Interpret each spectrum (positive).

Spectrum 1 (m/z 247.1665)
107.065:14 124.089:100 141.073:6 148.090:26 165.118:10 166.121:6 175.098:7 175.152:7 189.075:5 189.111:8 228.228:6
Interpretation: The ion is C12H19N6+. A better scan would help confirm this. Much of the strong signal is not assigned to this ion. It comes off at 523 s.

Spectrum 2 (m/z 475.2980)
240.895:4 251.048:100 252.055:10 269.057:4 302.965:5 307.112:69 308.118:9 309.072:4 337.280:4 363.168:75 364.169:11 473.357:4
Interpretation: C28H44O4P+; most likely C28H43O4P as [M+H]+. No structure assigned. Class: Organic phosphoric acids and derivatives. Estimated probability 0.89. It comes off at 420 s.
Chance of each structure for C28H43O4P [M+H]+: bis(2,4-ditert-butylphenyl) hydrogen phosphate, CC(C)(C)c1ccc(OP(=O)(O)Oc2ccc(C(C)(C)C)cc2C(C)(C)C)c(C(C)(C)C)c1 (30%); bis(2,6-ditert-butylphenyl) hydrogen phosphate, CC(C)(C)c1cccc(C(C)(C)C)c1OP(=O)(O)Oc1c(C(C)(C)C)cccc1C(C)(C)C (7%); CC(C)(C)CC(C)(C)c1ccc(OP(=O)(O)Oc2ccc(C(C)(C)CC(C)(C)C)cc2)cc1 (4%); bis(3,5-ditert-butylphenyl) hydrogen phosphate, CC(C)(C)c1cc(OP(=O)(O)Oc2cc(C(C)(C)C)cc(C(C)(C)C)c2)cc(C(C)(C)C)c1 (3%); something else (56%)
Peak assignments: 251.048: C12H12O4P+; 307.112: C16H20O4P+

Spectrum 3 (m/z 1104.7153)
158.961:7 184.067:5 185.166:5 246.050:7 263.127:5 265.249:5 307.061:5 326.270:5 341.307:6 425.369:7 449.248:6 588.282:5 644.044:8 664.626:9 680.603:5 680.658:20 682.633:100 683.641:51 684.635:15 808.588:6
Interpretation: [M+H]+ of C54H106NO19P; a weak lead is MIPC-D (C24), CCCCCCCCCCCCCCCCCCCCCC(O)C(O)C(=O)NC(COP(=O)(O)OC1C(O)C(O)C(O)C(O)C1OC1OC(CO)C(O)C(O)C1O)C(O)C(O)CCCCCCCCCCCCCC or something close to it. Estimated probability 0.52. It comes off at 445 s.
Chance of each structure for C54H106NO19P [M+H]+: MIPC-D (C24), CCCCCCCCCCCCCCCCCCCCCC(O)C(O)C(=O)NC(COP(=O)(O)OC1C(O)C(O)C(O)C(O)C1OC1OC(CO)C(O)C(O)C1O)C(O)C(O)CCCCCCCCCCCCCC (11%); something else (89%)
Peak assignments: 326.270: C19H36NO3+; 341.307: C21H41O3+; 664.626: C42H82NO4+; 680.603: C38H83NO6P+; 680.658: C43H86NO4+; 682.633: C42H85NO3P+

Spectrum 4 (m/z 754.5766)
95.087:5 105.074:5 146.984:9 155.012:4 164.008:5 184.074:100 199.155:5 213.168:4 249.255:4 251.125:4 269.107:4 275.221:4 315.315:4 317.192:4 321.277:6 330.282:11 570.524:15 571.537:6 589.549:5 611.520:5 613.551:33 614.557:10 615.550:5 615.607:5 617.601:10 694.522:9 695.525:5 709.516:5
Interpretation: Best ion formula, uncertain: C43H81NO7P+. Class: Glycerophospholipids. Estimated probability 0.70. It comes off at 526 s.
Peak assignments: 146.984: C4H4O4P+; 184.074: C5H15NO4P+; 317.192: C23H25O+; 330.282: C22H36NO+; 611.520: C37H72O4P+; 615.550: C37H76O4P+; 615.607: C42H79O2+; 694.522: C40H73NO6P+; 709.516: C41H74O7P+

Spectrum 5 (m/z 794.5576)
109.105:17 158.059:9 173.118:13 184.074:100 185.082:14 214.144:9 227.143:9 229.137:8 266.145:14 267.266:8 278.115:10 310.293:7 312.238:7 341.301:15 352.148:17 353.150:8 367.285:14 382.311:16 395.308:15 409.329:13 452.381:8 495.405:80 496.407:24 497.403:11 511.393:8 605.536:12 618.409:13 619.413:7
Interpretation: No formula scored well. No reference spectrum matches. It comes off at 516 s.

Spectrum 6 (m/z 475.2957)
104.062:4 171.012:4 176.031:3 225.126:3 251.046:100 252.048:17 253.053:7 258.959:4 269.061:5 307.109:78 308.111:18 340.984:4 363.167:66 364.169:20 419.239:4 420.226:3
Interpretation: Best ion formula, uncertain: C28H44O4P+. A better scan would help confirm this. It comes off at 421 s.

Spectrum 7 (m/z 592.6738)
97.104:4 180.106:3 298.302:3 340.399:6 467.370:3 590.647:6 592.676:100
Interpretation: Best ion formula, uncertain: C41H86N+. It comes off at 467 s.

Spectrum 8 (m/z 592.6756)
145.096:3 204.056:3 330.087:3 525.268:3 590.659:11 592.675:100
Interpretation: The ion is C41H86N+. A better scan would help confirm this. It comes off at 470 s.

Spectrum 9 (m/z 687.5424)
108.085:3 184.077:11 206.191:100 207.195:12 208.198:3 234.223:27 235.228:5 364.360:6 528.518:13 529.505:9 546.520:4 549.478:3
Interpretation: Likely the lipid PE-Cer 36:2;O2 (C38H75N2O6P, [M+H]+). Estimated probability 0.79. It comes off at 489 s.
Peak assignments: 184.077: C12H10NO+; 206.191: C14H24N+; 234.223: C16H28N+; 364.360: C24H46NO+; 528.518: C36H66NO+

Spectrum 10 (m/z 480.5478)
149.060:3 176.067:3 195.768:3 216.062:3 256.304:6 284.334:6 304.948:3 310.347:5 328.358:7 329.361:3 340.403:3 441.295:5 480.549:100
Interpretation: Best ion formula, uncertain: C33H70N+. A better scan would help confirm this. It comes off at 527 s.

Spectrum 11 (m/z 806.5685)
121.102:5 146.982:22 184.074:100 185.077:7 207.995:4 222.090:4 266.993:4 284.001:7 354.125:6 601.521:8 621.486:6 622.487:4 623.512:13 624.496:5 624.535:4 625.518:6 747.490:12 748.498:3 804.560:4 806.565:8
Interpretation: C46H81NO8P+; most likely C46H80NO8P as [M+H]+. No structure assigned. Class: Glycerophospholipids. Estimated probability 0.89. It comes off at 480 s.
Peak assignments: 121.102: C9H13+; 184.074: C5H15NO4P+; 222.090: C8H17NO4P+; 601.521: C39H69O4+; 621.486: C34H70O7P+

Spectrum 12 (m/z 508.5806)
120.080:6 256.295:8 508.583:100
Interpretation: The ion is C35H74N+. A better scan would help confirm this. It comes off at 417 s.

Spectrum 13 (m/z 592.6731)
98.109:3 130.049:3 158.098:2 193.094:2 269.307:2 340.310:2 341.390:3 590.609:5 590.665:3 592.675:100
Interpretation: Best ion formula, uncertain: C41H86N+. A better scan would help confirm this. It comes off at 479 s.

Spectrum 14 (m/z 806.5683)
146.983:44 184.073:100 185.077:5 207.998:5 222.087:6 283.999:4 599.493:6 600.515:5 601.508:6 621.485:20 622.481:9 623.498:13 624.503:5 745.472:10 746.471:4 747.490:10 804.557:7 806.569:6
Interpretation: C46H81NO8P+; most likely C46H80NO8P as [M+H]+. No structure assigned. Estimated probability 0.89. It comes off at 485 s.
Peak assignments: 184.073: C5H15NO4P+; 600.515: C35H71NO4P+; 621.485: C34H70O7P+; 622.481: C33H69NO7P+; 806.569: C46H81NO8P+ precursor

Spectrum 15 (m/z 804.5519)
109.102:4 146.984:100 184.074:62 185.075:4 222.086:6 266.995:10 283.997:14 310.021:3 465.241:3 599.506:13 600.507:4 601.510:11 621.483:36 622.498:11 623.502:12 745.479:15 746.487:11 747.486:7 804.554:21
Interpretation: A weak lead: PC 36:4, C44H80NO8P, [M+Na]+. Estimated probability 0.59. It comes off at 487 s.
Peak assignments: 146.984: C2H5NaO4P+; 745.479: C41H71NaO8P+; 746.487: C41H72NaO8P+•; 804.554: C44H80NNaO8P+ precursor

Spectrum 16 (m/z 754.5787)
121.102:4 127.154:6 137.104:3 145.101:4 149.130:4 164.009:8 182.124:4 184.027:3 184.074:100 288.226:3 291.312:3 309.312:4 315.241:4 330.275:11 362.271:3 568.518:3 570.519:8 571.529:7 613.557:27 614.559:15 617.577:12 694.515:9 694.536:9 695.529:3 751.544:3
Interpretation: Best ion formula, uncertain: C43H81NO7P+. Class: Glycerophospholipids. Estimated probability 0.70. It comes off at 527 s.
Peak assignments: 184.074: C5H15NO4P+; 613.557: C41H73O3+

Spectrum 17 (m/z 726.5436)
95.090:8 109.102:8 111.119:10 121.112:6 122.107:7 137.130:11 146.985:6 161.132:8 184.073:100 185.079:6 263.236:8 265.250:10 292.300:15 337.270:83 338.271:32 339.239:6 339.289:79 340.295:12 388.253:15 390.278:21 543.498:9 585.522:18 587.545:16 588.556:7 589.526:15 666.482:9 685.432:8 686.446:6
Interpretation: Best ion formula, uncertain: C41H77NO7P+. A better scan would help confirm this. It comes off at 534 s.

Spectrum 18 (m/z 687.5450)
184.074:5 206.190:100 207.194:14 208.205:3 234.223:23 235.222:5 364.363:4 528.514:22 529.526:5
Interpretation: Likely the lipid PE-Cer 36:2;O2 (C38H75N2O6P, [M+H]+). Estimated probability 0.80. It comes off at 490 s.
Peak assignments: 184.074: C5H15NO4P+; 206.190: C14H24N+; 234.223: C16H28N+

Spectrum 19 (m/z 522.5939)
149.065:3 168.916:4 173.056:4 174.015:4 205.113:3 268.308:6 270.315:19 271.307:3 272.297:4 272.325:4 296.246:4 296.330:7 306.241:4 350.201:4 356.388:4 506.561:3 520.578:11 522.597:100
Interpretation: Best ion formula, uncertain: C36H76N+. It comes off at 530 s.

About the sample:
Acquired on: maXis
Study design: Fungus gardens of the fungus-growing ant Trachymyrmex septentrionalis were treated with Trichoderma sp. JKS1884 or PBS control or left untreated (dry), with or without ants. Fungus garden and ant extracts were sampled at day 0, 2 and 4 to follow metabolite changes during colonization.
This injection: run type: blank
Project: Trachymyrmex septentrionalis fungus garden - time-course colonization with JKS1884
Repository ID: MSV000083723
